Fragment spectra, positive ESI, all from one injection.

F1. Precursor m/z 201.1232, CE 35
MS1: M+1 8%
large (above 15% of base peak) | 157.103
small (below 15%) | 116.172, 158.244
Ion formula probably C9H17N2O3+. A better scan would help confirm this. Much of the strong signal is not assigned to this ion. Eluted at 450 s.

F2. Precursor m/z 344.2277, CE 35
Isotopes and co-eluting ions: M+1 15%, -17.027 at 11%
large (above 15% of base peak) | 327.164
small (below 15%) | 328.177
Composition C14H34NO8+; not identified further. A better scan would help confirm this. Much of the strong signal is not assigned to this ion. Eluted at 1545 s.

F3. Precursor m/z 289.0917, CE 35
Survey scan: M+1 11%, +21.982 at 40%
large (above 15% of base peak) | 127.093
Ion formula probably C12H17O8+. A better scan would help confirm this. Much of the strong signal is not assigned to this ion. Eluted at 1066 s.

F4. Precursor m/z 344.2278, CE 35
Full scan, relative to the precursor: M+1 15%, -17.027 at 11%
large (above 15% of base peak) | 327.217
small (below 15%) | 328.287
Composition C14H34NO8+; not identified further. A better scan would help confirm this. Much of the strong signal is not assigned to this ion. Eluted at 1543 s.

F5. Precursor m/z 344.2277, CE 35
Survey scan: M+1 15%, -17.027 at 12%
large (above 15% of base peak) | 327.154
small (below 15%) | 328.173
Composition C14H34NO8+; not identified further. A better scan would help confirm this. Much of the strong signal is not assigned to this ion. Eluted at 1544 s.

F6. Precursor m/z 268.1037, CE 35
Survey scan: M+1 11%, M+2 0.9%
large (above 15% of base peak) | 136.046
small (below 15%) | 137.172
Ion formula probably C10H14N5O4+. Eluted at 846 s.

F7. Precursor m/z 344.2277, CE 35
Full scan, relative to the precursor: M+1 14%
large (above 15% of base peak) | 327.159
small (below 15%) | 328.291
Composition C14H34NO8+; not identified further. A better scan would help confirm this. Much of the strong signal is not assigned to this ion. Eluted at 1542 s.

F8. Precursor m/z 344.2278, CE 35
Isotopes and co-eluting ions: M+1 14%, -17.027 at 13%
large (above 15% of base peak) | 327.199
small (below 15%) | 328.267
[M+NH4]+ of C14H30O8: heptaethylene glycol, OCCOCCOCCOCCOCCOCCOCCO. A better scan would help confirm this. Eluted at 1542 s.
Chance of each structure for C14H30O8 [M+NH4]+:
heptaethylene glycol, OCCOCCOCCOCCOCCOCCOCCO (0.90)
other (0.10)
Peak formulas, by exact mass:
327.199 C14H31O8+ (loss of NH3)

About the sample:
Listed for the study as a whole: Lotus japonicus, blank sample
Instrument: LTQ-FT (Thermo Fisher Scientific)
This injection: ecotype: MG-20; tissue: flower; organism: Lotus japonicus
Data set: Lotus japonicus flower metabolite analysis
